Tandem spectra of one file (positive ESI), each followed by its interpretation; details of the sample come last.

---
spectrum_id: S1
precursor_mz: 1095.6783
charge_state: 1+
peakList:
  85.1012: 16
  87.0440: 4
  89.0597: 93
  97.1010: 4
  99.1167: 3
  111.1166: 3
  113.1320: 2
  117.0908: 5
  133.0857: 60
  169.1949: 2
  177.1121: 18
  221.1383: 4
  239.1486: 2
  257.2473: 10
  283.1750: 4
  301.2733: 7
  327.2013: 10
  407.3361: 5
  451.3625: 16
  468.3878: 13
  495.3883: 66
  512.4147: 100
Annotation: Small ions: 133.0857 C6H13O3+, 89.0597 C4H9O2+, 85.1012 C6H13+. Eluted at 331 s.

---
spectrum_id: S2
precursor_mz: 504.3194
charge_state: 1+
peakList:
  85.1012: 17  # C6H13+
  89.0597: 100  # C4H9O2+
  97.1012: 3
  99.1168: 2
  111.1167: 2
  117.0907: 2
  133.0858: 47  # C6H13O3+
  151.0966: 3
  177.1120: 10  # C8H17O4+
  195.1222: 2
  239.1486: 16  # C10H23O6+
  257.2476: 6  # C16H33O2+
  301.2732: 4
  407.3362: 78  # C22H47O6+
  424.3636: 2
Annotation: [M+NH4]+ of C22H46O9S; probably C12-alkyl-5-ethoxy-sulfate, CCCCCCCCCCCCOCCOCCOCCOCCOCCOS(=O)(=O)O or a near isomer. Eluted at 331 s.
Chance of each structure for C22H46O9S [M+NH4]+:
  0.74 C12-alkyl-5-ethoxy-sulfate, CCCCCCCCCCCCOCCOCCOCCOCCOCCOS(=O)(=O)O
  0.26 other

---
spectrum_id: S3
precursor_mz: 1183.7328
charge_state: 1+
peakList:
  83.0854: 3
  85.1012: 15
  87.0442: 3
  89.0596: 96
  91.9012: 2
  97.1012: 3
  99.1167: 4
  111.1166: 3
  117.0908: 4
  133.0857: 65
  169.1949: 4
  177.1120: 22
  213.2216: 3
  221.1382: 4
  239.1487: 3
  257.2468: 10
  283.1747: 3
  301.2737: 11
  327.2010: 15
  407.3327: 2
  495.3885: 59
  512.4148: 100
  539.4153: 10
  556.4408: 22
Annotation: Small ions: 133.0857 C6H13O3+, 89.0596 C4H9O2+, 85.1012 C6H13+. Eluted at 332 s.

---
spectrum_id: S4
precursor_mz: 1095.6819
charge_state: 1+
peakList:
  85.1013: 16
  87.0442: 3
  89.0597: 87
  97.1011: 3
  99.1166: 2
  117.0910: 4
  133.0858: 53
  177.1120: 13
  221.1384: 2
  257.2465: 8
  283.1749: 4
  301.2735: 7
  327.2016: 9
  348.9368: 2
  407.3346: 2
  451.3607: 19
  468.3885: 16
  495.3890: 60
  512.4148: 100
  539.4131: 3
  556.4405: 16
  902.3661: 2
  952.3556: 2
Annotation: Small ions: 133.0858 C6H13O3+, 89.0597 C4H9O2+, 85.1013 C6H13+. Eluted at 333 s.

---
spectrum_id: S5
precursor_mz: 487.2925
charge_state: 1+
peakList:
  81.0697: 10  # C6H9+
  83.0854: 7  # C6H11+
  85.1011: 12  # C6H13+
  89.0597: 100  # C4H9O2+
  91.9036: 18
  95.0851: 8  # C7H11+
  97.1011: 9  # C7H13+
  107.0853: 18  # C8H11+
  109.1007: 10  # C8H13+
  125.0957: 16  # C8H13O+
  133.0855: 48  # C6H13O3+
  133.1012: 19  # C10H13+
  151.1118: 18  # C10H15O+
  177.1120: 6  # C8H17O4+
  205.1576: 6  # C14H21O+
  216.8527: 7
  239.1474: 18
  253.1434: 49  # C14H21O4+
  298.0179: 6
  341.3394: 8
  350.7798: 6
  407.3369: 34  # C22H47O6+
  438.0612: 6
  460.5462: 6
Annotation: [M+H]+ of C22H46O9S; a weak lead is C12-alkyl-5-ethoxy-sulfate, CCCCCCCCCCCCOCCOCCOCCOCCOCCOS(=O)(=O)O or something close to it. This scan alone may not settle the call. Eluted at 333 s.
Chance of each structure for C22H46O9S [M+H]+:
  0.56 C12-alkyl-5-ethoxy-sulfate, CCCCCCCCCCCCOCCOCCOCCOCCOCCOS(=O)(=O)O
  0.44 other

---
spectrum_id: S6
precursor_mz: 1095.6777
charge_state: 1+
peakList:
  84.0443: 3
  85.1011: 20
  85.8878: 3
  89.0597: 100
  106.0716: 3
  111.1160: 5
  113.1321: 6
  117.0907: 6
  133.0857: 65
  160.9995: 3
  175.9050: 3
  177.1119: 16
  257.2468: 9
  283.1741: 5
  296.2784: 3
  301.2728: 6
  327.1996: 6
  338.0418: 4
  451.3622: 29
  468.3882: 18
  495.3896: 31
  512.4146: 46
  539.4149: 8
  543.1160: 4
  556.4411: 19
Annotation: Small ions: 133.0857 C6H13O3+, 117.0907 C6H13O2+, 113.1321 C8H17+, 89.0597 C4H9O2+, 85.1011 C6H13+. Eluted at 334 s.

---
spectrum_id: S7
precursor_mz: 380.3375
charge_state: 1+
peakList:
  83.0856: 2
  85.1012: 16  # C6H13+
  89.0597: 100
  91.0541: 15  # C7H7+
  107.0702: 6  # C4H11O3+
  111.1167: 2
  117.0699: 2
  119.0854: 6  # C9H11+
  133.0858: 33
  151.0960: 5  # C6H15O4+
  177.1117: 7
  195.1223: 19  # C8H19O5+
  209.1893: 5
  245.1665: 8
  252.2320: 4
  257.2476: 2
  344.2943: 9
  363.3101: 29  # C20H43O5+
Annotation: [M+NH4]+ of C20H42O5; probably 3,6,9,12-Tetraoxatetracosan-1-ol, CCCCCCCCCCCCOCCOCCOCCOCCO or a near isomer. Eluted at 335 s.
Chance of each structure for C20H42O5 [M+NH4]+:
  0.80 3,6,9,12-Tetraoxatetracosan-1-ol, CCCCCCCCCCCCOCCOCCOCCOCCO
  0.06 2-[2-[2-[2-(3-methylundecoxy)ethoxy]ethoxy]ethoxy]ethanol, CCCCCCCCC(C)CCOCCOCCOCCOCCO
  0.14 other

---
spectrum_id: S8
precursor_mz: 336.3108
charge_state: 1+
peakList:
  85.1011: 18  # C6H13+
  89.0597: 100
  97.1012: 2
  107.0703: 6  # C4H11O3+
  133.0858: 19
  151.0964: 32  # C6H15O4+
  319.2838: 11  # C18H39O4+
Annotation: [M+NH4]+ of C18H38O4; probably Triethylene Glycol Monododecyl Ether, CCCCCCCCCCCCOCCOCCOCCO or a near isomer. Eluted at 335 s.
Chance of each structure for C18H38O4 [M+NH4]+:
  0.72 Triethylene Glycol Monododecyl Ether, CCCCCCCCCCCCOCCOCCOCCO
  0.06 2-[2-[2-(10-methylundecoxy)ethoxy]ethoxy]ethanol, CC(C)CCCCCCCCCOCCOCCOCCO
  0.05 2-[2-[2-(3-methylundecoxy)ethoxy]ethoxy]ethanol, CCCCCCCCC(C)CCOCCOCCOCCO
  0.04 2-[2-[2-(9-methylundecoxy)ethoxy]ethoxy]ethanol, CCC(C)CCCCCCCCOCCOCCOCCO
  0.03 2-[2-[2-(5-methylundecoxy)ethoxy]ethoxy]ethanol, CCCCCCC(C)CCCCOCCOCCOCCO
  0.10 other

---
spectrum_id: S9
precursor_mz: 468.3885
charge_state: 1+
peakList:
  85.1012: 16  # C6H13+
  87.0438: 3
  89.0596: 100
  97.1012: 3
  99.1167: 2
  111.1165: 3
  117.0908: 3
  133.0857: 40
  177.1120: 12
  195.1225: 2
  257.2469: 5  # C16H33O2+
  283.1745: 8  # C12H27O7+
  301.2728: 2
  451.3622: 20  # C24H51O7+
Annotation: Likely formula C24H50O7 ([M+NH4]+, ion C24H54NO7+). Eluted at 336 s.
Chance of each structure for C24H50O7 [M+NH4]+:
  0.38 Hexaethylene glycol monododecyl ether, CCCCCCCCCCCCOCCOCCOCCOCCOCCOCCO
  0.05 CCCCCCCCCCC(C)OCCOCCOCCOCCOCCOCCO (in silico)
  0.57 other

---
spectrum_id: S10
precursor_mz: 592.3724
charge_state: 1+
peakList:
  83.0855: 2
  85.1012: 17  # C6H13+
  87.0443: 4  # C4H7O2+
  89.0596: 100  # C4H9O2+
  97.1013: 5  # C7H13+
  99.1168: 3
  111.1166: 2
  117.0908: 4  # C6H13O2+
  125.0962: 2
  133.0857: 50  # C6H13O3+
  169.1948: 3
  177.1118: 12  # C8H17O4+
  221.1384: 3
  257.2471: 7  # C16H33O2+
  283.1748: 2
  301.2729: 6  # C18H37O3+
  327.2014: 8  # C14H31O8+
  495.3884: 44  # C26H55O8+
  512.4153: 13
Annotation: [M+NH4]+ of C26H54O11S; a weak lead is CCCCCCCCCCCCOCCOCCOCCOCCOCCOCCOCCOS(=O)(=O)O or something close to it. Likely class: Organic sulfuric acids and derivatives. Eluted at 336 s.
Chance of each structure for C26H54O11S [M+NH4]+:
  0.57 CCCCCCCCCCCCOCCOCCOCCOCCOCCOCCOCCOS(=O)(=O)O
  0.43 other

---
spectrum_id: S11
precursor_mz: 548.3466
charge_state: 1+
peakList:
  85.1012: 17  # C6H13+
  87.0440: 3
  89.0596: 100  # C4H9O2+
  97.1011: 4
  99.1168: 3
  111.1169: 2
  117.0911: 3
  133.0857: 45  # C6H13O3+
  177.1117: 13  # C8H17O4+
  195.1225: 2
  257.2468: 5  # C16H33O2+
  283.1747: 10  # C12H27O7+
  301.2743: 3
  451.3622: 45  # C24H51O7+
  468.3898: 5
Annotation: [M+NH4]+ of C24H50O10S; a weak lead is CCCCCCCCCCCCOCCOCCOCCOCCOCCOCCOS(=O)(=O)O or something close to it. Eluted at 337 s.
Chance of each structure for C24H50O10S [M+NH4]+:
  0.70 CCCCCCCCCCCCOCCOCCOCCOCCOCCOCCOS(=O)(=O)O
  0.30 other

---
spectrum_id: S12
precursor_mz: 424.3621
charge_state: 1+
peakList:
  85.1011: 19  # C6H13+
  87.0439: 2
  89.0596: 100
  97.1011: 3
  99.1166: 3
  107.0702: 2
  133.0857: 37
  151.0961: 3
  177.1118: 6
  195.1228: 2
  239.1486: 10  # C10H23O6+
  257.2471: 3
  407.3361: 17  # C22H47O6+
Annotation: [M+NH4]+ of C22H46O6; probably Laureth-5, CCCCCCCCCCCCOCCOCCOCCOCCOCCO or a near isomer. Eluted at 337 s.
Chance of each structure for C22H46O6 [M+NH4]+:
  0.82 Laureth-5, CCCCCCCCCCCCOCCOCCOCCOCCOCCO
  0.18 other

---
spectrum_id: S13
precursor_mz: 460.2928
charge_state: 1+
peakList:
  85.1012: 15  # C6H13+
  89.0597: 100  # C4H9O2+
  97.1011: 4
  99.1168: 3
  107.0702: 6  # C4H11O3+
  133.0857: 37  # C6H13O3+
  151.0964: 6  # C6H15O4+
  177.1119: 10  # C8H17O4+
  195.1225: 32  # C8H19O5+
  257.2467: 5  # C16H33O2+
  363.3101: 95  # C20H43O5+
Annotation: [M+NH4]+ of C20H42O8S; probably CCCCCCCCCCCCOCCOCCOCCOCCOS(=O)(=O)O or a near isomer. Eluted at 338 s.
Chance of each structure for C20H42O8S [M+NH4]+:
  0.75 CCCCCCCCCCCCOCCOCCOCCOCCOS(=O)(=O)O
  0.25 other

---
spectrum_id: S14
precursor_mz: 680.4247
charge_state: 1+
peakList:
  85.1011: 15  # C6H13+
  87.0438: 9  # C4H7O2+
  89.0596: 100  # C4H9O2+
  97.1011: 6  # C7H13+
  107.0852: 2
  108.9523: 2
  111.1164: 3
  117.0909: 5  # C6H13O2+
  125.0964: 4  # C8H13O+
  133.0857: 49  # C6H13O3+
  146.9583: 2
  175.0961: 3
  177.1117: 13  # C8H17O4+
  184.0732: 3
  189.1120: 5  # C9H17O4+
  221.1367: 3
  227.2005: 4
  235.8346: 3
  257.2474: 8  # C16H33O2+
  301.2739: 5  # C18H37O3+
  415.2575: 4
  453.6981: 2
  583.4413: 21  # C30H63O10+
  600.4678: 20
Annotation: Ion formula probably C30H66NO13S+. Eluted at 343 s.
Chance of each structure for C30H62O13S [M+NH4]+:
  0.44 CCCCCCCCCCCCOCCOCCOCCOCCOCCOCCOCCOCCOCCOS(=O)(=O)O
  0.56 other

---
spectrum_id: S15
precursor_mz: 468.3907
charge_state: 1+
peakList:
  85.1012: 16  # C6H13+
  87.0440: 3
  89.0597: 100
  97.1011: 3
  99.1168: 2
  117.0910: 2
  133.0857: 42
  177.1120: 11
  195.1227: 2
  199.1688: 3
  213.1845: 6  # C13H25O2+
  257.2475: 4  # C16H33O2+
  283.1747: 9  # C12H27O7+
  451.3620: 18  # C24H51O7+
Annotation: Likely formula C24H50O7 ([M+NH4]+, ion C24H54NO7+). Eluted at 343 s.
Chance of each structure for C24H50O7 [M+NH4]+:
  0.38 Hexaethylene glycol monododecyl ether, CCCCCCCCCCCCOCCOCCOCCOCCOCCOCCO
  0.05 CCCCCCCCCCC(C)OCCOCCOCCOCCOCCOCCO (in silico)
  0.57 other

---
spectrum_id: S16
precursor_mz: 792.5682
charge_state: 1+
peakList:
  83.0855: 3
  85.1012: 23  # C6H13+
  87.0442: 17  # C4H7O2+
  89.0597: 100  # C4H9O2+
  97.1011: 2
  99.1167: 3
  107.0699: 3
  117.0910: 9  # C6H13O2+
  125.0958: 4  # C8H13O+
  131.0704: 4  # C6H11O3+
  133.0857: 50  # C6H13O3+
  141.1637: 2
  175.0967: 3
  177.1119: 12  # C8H17O4+
  189.1122: 3
  221.1373: 2
  227.1281: 3
  624.6497: 2
  792.5684: 3  # C38H82NO15+ precursor
Annotation: [M+NH4]+ of C38H78O15; a weak lead is CCCCCCCCCCOCCOCCOCCOCCOCCOCCOCCOCCOCCOCCOCCOCCOCCOCCO or something close to it. Eluted at 345 s.
Chance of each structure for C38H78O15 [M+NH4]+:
  0.69 CCCCCCCCCCOCCOCCOCCOCCOCCOCCOCCOCCOCCOCCOCCOCCOCCOCCO
  0.31 other

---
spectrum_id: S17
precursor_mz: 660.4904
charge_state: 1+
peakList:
  83.0853: 3
  85.1012: 17  # C6H13+
  87.0440: 12  # C4H7O2+
  89.0596: 100  # C4H9O2+
  117.0909: 3
  125.0954: 2
  131.0705: 3
  133.0857: 44  # C6H13O3+
  141.1637: 2
  177.1119: 12  # C8H17O4+
  221.1371: 2
  273.2432: 2
  503.3089: 2
  643.4677: 2
  660.4889: 3  # C32H70NO12+ precursor
Annotation: [M+NH4]+ of C32H66O12; a weak lead is CCCCCCCCCCOCCOCCOCCOCCOCCOCCOCCOCCOCCOCCOCCO or something close to it. Eluted at 347 s.
Chance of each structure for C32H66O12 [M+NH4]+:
  0.59 CCCCCCCCCCOCCOCCOCCOCCOCCOCCOCCOCCOCCOCCOCCO
  0.41 other

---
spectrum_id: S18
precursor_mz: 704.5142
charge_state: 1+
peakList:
  85.1012: 18  # C6H13+
  87.0441: 12  # C4H7O2+
  89.0597: 100  # C4H9O2+
  99.1168: 2
  117.0908: 4  # C6H13O2+
  133.0857: 42  # C6H13O3+
  141.1636: 3
  177.1118: 12  # C8H17O4+
  221.1377: 3
  547.3314: 2
  687.4884: 3
  704.5167: 3  # C34H74NO13+ precursor
Annotation: [M+NH4]+ of C34H70O13; a weak lead is CCCCCCCCCCOCCOCCOCCOCCOCCOCCOCCOCCOCCOCCOCCOCCO or something close to it. Eluted at 350 s.
Chance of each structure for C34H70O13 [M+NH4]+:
  0.54 CCCCCCCCCCOCCOCCOCCOCCOCCOCCOCCOCCOCCOCCOCCOCCO
  0.46 other

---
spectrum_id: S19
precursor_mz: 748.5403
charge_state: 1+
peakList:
  83.0855: 2
  85.1012: 19  # C6H13+
  87.0440: 13  # C4H7O2+
  89.0596: 100  # C4H9O2+
  99.1166: 2
  117.0908: 6  # C6H13O2+
  131.0701: 4
  133.0857: 52  # C6H13O3+
  141.1636: 3
  175.0965: 3
  177.1119: 14  # C8H17O4+
  221.1384: 3
  273.2418: 2
  591.3607: 2
  731.5125: 3
  748.5405: 3  # C36H78NO14+ precursor
Annotation: [M+NH4]+ of C36H74O14; a weak lead is CCCCCCCCCCOCCOCCOCCOCCOCCOCCOCCOCCOCCOCCOCCOCCOCCO or something close to it. Eluted at 350 s.
Chance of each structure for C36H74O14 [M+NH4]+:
  0.59 CCCCCCCCCCOCCOCCOCCOCCOCCOCCOCCOCCOCCOCCOCCOCCOCCO
  0.41 other

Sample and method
Species named by the depositors: Homo sapiens
Mass spectrometer: Q Exactive
Preparation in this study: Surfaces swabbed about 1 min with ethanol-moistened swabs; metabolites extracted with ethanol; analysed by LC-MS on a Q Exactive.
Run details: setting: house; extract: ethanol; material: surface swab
Study: Homechem LCMS data
